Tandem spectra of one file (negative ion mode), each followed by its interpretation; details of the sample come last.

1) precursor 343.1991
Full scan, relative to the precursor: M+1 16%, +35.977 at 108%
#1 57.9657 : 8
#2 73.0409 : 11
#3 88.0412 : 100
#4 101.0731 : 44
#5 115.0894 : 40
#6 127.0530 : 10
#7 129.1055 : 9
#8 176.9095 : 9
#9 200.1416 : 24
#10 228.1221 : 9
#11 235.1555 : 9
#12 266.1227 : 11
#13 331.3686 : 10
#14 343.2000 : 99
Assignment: Ion C15H27N4O5-, likely [M-H]- of C15H28N4O5; structure open. Estimated probability 0.83. Retention time: 9.6 min. Collision energy 53.
Peak assignments: 343.2000 C15H27N4O5- precursor; 235.1555 C11H23O5-; 101.0731 C4H9N2O-; 88.0412 C3H6NO2-; 73.0409 C2H5N2O-
Possible structures for C15H28N4O5 [M-H]- (probability): 14% CC(NC(=O)CNC(=O)C(NC(=O)C(N)C(C)C)C(C)C)C(=O)O (in silico); 10% CC(C)CC(N)C(=O)NC(C)C(=O)NC(C)C(=O)NC(C)C(=O)O; 76% not listed

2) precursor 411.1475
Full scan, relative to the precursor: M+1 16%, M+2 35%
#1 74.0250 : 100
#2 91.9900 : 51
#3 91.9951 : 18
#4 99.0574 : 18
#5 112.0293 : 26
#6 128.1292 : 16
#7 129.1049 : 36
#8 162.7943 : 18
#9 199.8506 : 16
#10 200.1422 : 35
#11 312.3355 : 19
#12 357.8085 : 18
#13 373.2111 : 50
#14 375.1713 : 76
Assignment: Precursor loses HCl to 375.1713. Low-mass fragments fit 74.0250 C2H4NO2-. Commonly read as 74.0250 (glycinate), though other structures fit. Tentative formulas, best first: C23H24ClN2O3- 0.19. Retention time: 9.5 min. Collision energy 53.

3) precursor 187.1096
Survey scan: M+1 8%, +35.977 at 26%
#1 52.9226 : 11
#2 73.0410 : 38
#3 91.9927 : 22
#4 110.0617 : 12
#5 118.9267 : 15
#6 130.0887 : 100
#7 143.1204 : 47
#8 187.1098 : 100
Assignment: Ion C8H15N2O3-, likely [M-H]- of C8H16N2O3; structure open. Retention time: 9.4 min. Collision energy 53.

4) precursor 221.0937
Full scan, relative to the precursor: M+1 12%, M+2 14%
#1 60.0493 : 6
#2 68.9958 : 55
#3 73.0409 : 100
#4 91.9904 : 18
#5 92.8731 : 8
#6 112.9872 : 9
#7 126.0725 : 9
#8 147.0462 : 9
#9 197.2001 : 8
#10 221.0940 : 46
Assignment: [M-H]- of C11H14N2O3; probably Glycyl-phenylalanine, NCC(=O)NC(Cc1ccccc1)C(=O)O or a near isomer. Class: Carboxylic acids and derivatives. Estimated probability 0.85. Retention time: 9.5 min. Collision energy 53.
Peak assignments: 221.0940 C11H13N2O3- precursor; 147.0462 C9H7O2- (loss of C2H6N2O); 73.0409 C2H5N2O-
Possible structures for C11H14N2O3 [M-H]- (probability): 85% Glycyl-phenylalanine, NCC(=O)NC(Cc1ccccc1)C(=O)O; 15% not listed

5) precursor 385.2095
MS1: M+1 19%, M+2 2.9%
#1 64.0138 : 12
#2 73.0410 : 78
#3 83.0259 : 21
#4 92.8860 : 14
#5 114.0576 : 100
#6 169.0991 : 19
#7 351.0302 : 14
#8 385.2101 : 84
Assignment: Ion C17H29N4O6-, likely [M-H]- of C17H30N4O6; structure open. Retention time: 9.6 min. Collision energy 53.

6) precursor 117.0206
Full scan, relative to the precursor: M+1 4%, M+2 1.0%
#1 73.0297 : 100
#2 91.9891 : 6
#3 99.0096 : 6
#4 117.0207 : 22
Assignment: Tentative composition C5HN4-. This ion alone may not settle the call. Retention time: 9.5 min. Collision energy 53.

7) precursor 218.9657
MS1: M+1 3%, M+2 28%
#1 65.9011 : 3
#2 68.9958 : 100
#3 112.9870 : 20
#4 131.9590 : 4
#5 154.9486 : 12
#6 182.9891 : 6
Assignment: Ion C3H2ClF6O2-, likely [M+Cl]- of C3H2F6O2; structure open. Estimated probability 0.84. Retention time: 9.6 min. Collision energy 53.
Peak assignments: 182.9891 C3HF6O2- (loss of HCl); 68.9958 CF3-
Possible structures for C3H2F6O2 [M+Cl]- (probability): 57% 1,1,1,3,3,3-hexafluoropropane-2,2-diol, OC(O)(C(F)(F)F)C(F)(F)F; 43% not listed

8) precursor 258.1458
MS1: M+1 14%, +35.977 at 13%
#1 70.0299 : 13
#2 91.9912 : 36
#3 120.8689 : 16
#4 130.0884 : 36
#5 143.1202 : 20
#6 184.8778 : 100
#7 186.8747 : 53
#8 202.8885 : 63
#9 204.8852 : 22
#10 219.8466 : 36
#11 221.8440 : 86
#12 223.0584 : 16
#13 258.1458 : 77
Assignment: Likely inorganic or metal-containing ion. Estimated probability 0.80. Retention time: 9.7 min. Collision energy 53.

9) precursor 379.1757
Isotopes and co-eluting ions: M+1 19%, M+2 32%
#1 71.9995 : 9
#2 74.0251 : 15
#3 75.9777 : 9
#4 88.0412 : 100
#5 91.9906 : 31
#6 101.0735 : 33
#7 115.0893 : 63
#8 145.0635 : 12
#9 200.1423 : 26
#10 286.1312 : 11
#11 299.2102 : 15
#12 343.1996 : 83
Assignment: Ion C15H28ClN4O5-, likely [M+Cl]- of C15H28N4O5; structure open. This ion alone may not settle the call. Estimated probability 0.81. Retention time: 9.6 min. Collision energy 53.
Peak assignments: 343.1996 C15H27N4O5- (loss of HCl); 299.2102 C14H27N4O3- (loss of CHClO2); 91.9906 C2H3ClNO-; 88.0412 C3H6NO2-; 74.0251 C2H4NO2-

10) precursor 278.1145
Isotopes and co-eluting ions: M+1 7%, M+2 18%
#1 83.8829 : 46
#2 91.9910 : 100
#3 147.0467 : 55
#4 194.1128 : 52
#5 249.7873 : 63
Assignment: Tentative composition C13H16N3O4-. A better scan would help confirm this. Much of the strong signal is not assigned to this ion. Retention time: 9.8 min. Collision energy 53.

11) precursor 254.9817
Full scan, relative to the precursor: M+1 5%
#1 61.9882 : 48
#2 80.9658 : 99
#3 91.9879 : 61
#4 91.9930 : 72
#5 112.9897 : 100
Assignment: Tentative composition C6H7O9S-. A better scan would help confirm this. Much of the strong signal is not assigned to this ion. Retention time: 9.5 min. Collision energy 53.

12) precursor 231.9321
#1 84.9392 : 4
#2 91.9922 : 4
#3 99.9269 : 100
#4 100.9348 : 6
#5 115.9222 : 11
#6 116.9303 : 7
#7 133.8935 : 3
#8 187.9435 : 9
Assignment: Likely inorganic or metal-containing ion. Estimated probability 0.80. Retention time: 9.8 min. Collision energy 53.

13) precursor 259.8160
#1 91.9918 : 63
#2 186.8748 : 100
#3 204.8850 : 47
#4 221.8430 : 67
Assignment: Likely inorganic or metal-containing ion. Estimated probability 0.80. Retention time: 9.5 min. Collision energy 53.

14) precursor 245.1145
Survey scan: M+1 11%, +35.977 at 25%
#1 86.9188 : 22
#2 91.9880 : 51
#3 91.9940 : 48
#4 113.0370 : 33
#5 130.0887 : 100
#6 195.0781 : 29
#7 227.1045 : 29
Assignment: The ion is C10H17N2O5-. A better scan would help confirm this. Retention time: 9.6 min. Collision energy 53.

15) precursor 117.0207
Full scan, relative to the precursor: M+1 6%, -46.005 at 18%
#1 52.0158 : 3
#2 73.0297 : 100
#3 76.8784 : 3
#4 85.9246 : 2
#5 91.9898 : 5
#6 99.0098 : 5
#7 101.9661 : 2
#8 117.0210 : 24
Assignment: Tentative composition C5HN4-. This ion alone may not settle the call. Retention time: 9.8 min. Collision energy 53.

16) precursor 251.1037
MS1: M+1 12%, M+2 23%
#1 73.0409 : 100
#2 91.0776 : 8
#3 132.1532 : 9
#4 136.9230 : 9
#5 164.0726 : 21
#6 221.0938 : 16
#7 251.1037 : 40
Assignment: [M-H]- of C12H16N2O4; probably Ser-phe, NC(CO)C(=O)NC(Cc1ccccc1)C(=O)O or a near isomer. Estimated probability 0.86. Retention time: 9.8 min. Collision energy 53.
Peak assignments: 251.1037 C12H15N2O4- precursor; 221.0938 C11H13N2O3- (loss of CH2O); 164.0726 C9H10NO2- (loss of C3H5NO2); 73.0409 C2H5N2O-
Possible structures for C12H16N2O4 [M-H]- (probability): 86% Ser-phe, NC(CO)C(=O)NC(Cc1ccccc1)C(=O)O; 14% not listed

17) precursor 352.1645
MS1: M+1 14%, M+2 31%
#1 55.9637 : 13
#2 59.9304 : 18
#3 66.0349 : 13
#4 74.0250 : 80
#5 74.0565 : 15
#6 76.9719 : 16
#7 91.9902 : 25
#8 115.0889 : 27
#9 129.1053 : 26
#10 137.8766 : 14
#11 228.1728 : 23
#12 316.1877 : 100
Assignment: Ion C14H27ClN3O5-, likely [M+Cl]- of C14H27N3O5; structure open. This ion alone may not settle the call. Estimated probability 0.87. Retention time: 9.4 min. Collision energy 53.
Peak assignments: 316.1877 C14H26N3O5- (loss of HCl); 228.1728 C11H22N3O2-; 91.9902 C2H3ClNO-; 74.0250 C2H4NO2-; 66.0349 C4H4N-

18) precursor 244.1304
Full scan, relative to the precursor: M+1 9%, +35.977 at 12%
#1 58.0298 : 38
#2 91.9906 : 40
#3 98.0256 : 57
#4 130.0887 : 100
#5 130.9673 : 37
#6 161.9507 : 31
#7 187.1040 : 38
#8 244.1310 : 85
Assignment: The ion is C10H18N3O4-. A better scan would help confirm this. Retention time: 9.7 min. Collision energy 53.

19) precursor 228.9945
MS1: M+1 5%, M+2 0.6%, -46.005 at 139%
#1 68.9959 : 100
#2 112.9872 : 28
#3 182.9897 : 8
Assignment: Tentative composition C4H3F6O4-. Estimated probability 0.84. Retention time: 9.7 min. Collision energy 53.
Peak assignments: 182.9897 C3HF6O2- (loss of CH2O2); 68.9959 CF3-

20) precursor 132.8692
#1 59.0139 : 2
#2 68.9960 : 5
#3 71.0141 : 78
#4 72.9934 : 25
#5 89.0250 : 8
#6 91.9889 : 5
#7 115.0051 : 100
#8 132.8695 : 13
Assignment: Not annotated. The spectrum may be mixed. Retention time: 9.5 min. Collision energy 53.

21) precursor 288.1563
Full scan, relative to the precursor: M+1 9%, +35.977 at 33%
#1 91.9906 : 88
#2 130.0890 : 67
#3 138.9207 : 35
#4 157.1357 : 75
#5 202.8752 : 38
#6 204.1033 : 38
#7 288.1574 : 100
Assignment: The ion is C12H22N3O5-. A better scan would help confirm this. Retention time: 9.8 min. Collision energy 53.

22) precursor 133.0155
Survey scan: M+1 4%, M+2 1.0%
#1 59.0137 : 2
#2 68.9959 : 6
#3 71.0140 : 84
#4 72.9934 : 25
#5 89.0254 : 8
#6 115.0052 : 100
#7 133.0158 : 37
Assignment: Tentative composition C5HN4O-. A better scan would help confirm this. Retention time: 9.7 min. Collision energy 53.

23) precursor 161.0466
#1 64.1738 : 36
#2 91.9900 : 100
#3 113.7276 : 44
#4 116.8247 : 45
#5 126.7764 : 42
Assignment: Tentative composition C7H5N4O-. This ion alone may not settle the call. The spectrum may be mixed. Retention time: 9.8 min. Collision energy 53.

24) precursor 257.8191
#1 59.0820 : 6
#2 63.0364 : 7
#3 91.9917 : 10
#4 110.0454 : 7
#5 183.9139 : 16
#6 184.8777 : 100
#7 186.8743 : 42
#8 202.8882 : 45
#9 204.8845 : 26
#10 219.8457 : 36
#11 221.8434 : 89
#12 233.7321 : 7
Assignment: Likely inorganic or metal-containing ion. Estimated probability 0.80. Retention time: 9.4 min. Collision energy 53.

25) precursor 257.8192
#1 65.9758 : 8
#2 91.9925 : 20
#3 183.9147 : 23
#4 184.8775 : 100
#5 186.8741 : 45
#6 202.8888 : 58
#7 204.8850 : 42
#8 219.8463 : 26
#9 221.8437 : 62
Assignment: Likely inorganic or metal-containing ion. Estimated probability 0.80. Retention time: 9.8 min. Collision energy 53.

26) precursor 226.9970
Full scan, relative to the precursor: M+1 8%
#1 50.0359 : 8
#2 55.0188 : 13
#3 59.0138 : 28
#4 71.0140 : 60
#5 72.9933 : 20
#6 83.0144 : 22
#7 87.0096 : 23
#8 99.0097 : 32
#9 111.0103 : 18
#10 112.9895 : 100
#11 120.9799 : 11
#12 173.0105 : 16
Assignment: Low-mass fragments fit 83.0144 C4H3O2-, 72.9933 C2HO3-, 71.0140 C3H3O2-, 59.0138 C2H3O2-, 55.0188 C3H3O-. Retention time: 9.7 min. Collision energy 53.

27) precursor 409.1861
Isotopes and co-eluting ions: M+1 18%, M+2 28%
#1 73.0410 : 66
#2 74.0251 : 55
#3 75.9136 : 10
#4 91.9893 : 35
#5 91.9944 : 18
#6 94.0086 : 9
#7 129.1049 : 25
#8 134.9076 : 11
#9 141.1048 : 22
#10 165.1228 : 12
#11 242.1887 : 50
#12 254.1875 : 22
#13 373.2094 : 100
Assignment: Ion C16H30ClN4O6-, likely [M+Cl]- of C16H30N4O6; structure open. Estimated probability 0.75. Retention time: 9.5 min. Collision energy 53.
Peak assignments: 373.2094 C16H29N4O6- (loss of HCl); 254.1875 C13H24N3O2-; 74.0251 C2H4NO2-; 73.0410 C2H5N2O-

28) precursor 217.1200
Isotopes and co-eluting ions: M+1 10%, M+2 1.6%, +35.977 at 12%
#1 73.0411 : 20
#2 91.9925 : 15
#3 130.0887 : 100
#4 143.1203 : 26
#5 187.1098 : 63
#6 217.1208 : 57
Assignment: Tentative composition C9H17N2O4-. A better scan would help confirm this. Retention time: 9.7 min. Collision energy 53.

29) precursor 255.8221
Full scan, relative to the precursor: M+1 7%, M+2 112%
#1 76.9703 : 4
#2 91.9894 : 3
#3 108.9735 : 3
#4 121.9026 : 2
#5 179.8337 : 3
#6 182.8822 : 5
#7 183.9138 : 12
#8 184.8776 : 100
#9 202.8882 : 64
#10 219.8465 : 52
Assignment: Likely inorganic or metal-containing ion. Estimated probability 0.80. Retention time: 9.8 min. Collision energy 53.

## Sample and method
Organism or sample type: Mus musculus
Mass spectrometer: Thermo Q Exactive Orbitrap
This injection: time: 4 h after injection; treatment: intracerebroventricular leptin; dose: 3 µg per mouse; material: duodenum intestinal content; sample source: Intestinal content; chromatography: HILIC; Merck SeQuant ZIC-HILIC (150 x 2.1 mm, 5 µm)
Dataset: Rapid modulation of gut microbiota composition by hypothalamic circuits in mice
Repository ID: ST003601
